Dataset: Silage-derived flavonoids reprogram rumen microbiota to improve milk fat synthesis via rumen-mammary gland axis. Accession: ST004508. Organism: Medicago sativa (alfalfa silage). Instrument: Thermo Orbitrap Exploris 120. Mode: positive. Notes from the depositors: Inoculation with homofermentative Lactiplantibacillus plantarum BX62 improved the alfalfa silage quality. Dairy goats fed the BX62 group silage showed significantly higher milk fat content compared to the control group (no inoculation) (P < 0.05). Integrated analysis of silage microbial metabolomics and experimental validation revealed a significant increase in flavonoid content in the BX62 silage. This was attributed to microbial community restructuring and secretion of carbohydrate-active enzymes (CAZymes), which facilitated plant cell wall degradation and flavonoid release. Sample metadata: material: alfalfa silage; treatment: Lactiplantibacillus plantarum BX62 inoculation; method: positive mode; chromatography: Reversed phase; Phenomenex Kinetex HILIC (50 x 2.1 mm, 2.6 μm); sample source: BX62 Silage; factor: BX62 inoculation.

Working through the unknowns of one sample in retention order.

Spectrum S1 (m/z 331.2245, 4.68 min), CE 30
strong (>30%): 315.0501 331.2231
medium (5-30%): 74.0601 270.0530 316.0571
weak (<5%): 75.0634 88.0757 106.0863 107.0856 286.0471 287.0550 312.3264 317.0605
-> Best ion formula, uncertain: C19H32NaO3+. This ion alone may not settle the call. The spectrum may be mixed.

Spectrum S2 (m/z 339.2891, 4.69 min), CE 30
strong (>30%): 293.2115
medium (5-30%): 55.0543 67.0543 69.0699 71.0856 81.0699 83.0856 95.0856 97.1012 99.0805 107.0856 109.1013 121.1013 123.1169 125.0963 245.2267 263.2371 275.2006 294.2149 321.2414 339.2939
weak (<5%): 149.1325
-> The ion is C21H39O3+. Much of the strong signal is not assigned to this ion. The spectrum may be mixed.

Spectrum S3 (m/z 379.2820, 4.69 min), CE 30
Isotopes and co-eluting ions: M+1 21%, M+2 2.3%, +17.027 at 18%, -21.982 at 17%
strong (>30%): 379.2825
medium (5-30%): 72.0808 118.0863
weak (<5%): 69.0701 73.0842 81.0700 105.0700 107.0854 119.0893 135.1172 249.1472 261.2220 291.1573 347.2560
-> Losses from the precursor: CH4O to 347.2560. Fragments with one fitting formula: 135.1172 C10H15+, 118.0863 C5H12NO2+, 107.0854 C8H11+, 105.0700 C8H9+, 81.0700 C6H9+, 72.0808 C4H10N+, 69.0701 C5H9+.
